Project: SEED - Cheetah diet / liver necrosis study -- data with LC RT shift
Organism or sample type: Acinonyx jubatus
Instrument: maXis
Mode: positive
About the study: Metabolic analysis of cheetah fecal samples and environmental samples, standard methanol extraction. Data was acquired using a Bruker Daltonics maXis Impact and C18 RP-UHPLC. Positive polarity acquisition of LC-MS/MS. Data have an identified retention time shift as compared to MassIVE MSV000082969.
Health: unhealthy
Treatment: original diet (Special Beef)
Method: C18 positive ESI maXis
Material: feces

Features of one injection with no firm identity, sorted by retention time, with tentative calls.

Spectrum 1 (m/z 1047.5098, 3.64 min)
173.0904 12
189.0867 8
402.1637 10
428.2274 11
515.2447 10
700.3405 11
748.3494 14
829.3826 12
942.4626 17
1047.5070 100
Tentatively Bremelanotide, CCCCC(NC(C)=O)C(=O)NC1CC(=O)NCCCCC(C(=O)O)NC(=O)C(Cc2c[nH]c3ccccc23)NC(=O)C(CCCNC(=N)N)NC(=O)C(Cc2ccccc2)NC(=O)C(Cc2cnc[nH]2)NC1=O or a related isomer (C50H68N14O10, [M+Na]+). Confidence 0.58.
Ranked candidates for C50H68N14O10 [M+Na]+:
  Bremelanotide, CCCCC(NC(C)=O)C(=O)NC1CC(=O)NCCCCC(C(=O)O)NC(=O)C(Cc2c[nH]c3ccccc23)NC(=O)C(CCCNC(=N)N)NC(=O)C(Cc2ccccc2)NC(=O)C(Cc2cnc[nH]2)NC1=O: 0.58
  something else: 0.42

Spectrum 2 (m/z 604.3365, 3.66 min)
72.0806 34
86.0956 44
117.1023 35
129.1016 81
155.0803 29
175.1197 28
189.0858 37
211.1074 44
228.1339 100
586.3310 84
Fragments with one fitting formula: 117.1023 C5H13N2O+, 86.0956 C5H12N+, 72.0806 C4H10N+. Possible markers: 86.0956 (leucine or isoleucine immonium).

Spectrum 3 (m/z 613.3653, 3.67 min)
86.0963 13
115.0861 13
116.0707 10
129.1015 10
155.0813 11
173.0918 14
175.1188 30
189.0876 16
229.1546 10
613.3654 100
Ion C27H49N8O8+, likely [M+H]+ of C27H48N8O8; structure open. Confidence 0.77.
Assigned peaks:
  m/z 613.3654 precursor
  m/z 229.1546 C11H21N2O3+
  m/z 175.1188 C6H15N4O2+
  m/z 173.0918 C7H13N2O3+
  m/z 155.0813 C7H11N2O2+
  m/z 129.1015 C6H13N2O+
  m/z 116.0707 C5H10NO2+
  m/z 115.0861 C5H11N2O+
  m/z 86.0963 C5H12N+

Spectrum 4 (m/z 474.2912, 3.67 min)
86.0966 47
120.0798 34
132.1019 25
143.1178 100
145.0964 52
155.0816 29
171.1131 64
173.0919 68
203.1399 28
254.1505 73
Ion C21H40N5O7+, likely [M+H]+ of C21H39N5O7; structure open. Likely class: Carboxylic acids and derivatives. Confidence 0.87.
Assigned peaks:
  m/z 203.1399 C9H19N2O3+
  m/z 173.0919 C7H13N2O3+
  m/z 171.1131 C8H15N2O2+
  m/z 155.0816 C7H11N2O2+
  m/z 145.0964 C6H13N2O2+
  m/z 143.1178 C7H15N2O+
  m/z 132.1019 C6H14NO2+
  m/z 120.0798 C8H10N+
  m/z 86.0966 C5H12N+

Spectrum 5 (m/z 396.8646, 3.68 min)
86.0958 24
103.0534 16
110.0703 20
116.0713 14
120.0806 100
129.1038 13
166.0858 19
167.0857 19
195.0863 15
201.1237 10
Fragments with one fitting formula: 116.0713 C5H10NO2+, 86.0958 C5H12N+. Possible markers: 86.0958 (leucine or isoleucine immonium).

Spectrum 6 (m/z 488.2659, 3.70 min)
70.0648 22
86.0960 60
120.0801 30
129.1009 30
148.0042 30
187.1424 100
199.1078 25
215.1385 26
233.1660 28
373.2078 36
Fragments with one fitting formula: 86.0960 C5H12N+, 70.0648 C4H8N+. Possible markers: 86.0960 (leucine or isoleucine immonium), 70.0648 (proline immonium).

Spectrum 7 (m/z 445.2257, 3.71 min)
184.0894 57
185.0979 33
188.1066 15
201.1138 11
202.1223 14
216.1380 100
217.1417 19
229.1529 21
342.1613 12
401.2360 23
Losses from the precursor: CO2 to 401.2360.

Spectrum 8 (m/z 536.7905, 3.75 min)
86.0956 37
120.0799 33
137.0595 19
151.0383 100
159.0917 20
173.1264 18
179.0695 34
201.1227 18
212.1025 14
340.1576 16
Fragments with one fitting formula: 86.0956 C5H12N+. Possible markers: 86.0956 (leucine or isoleucine immonium).
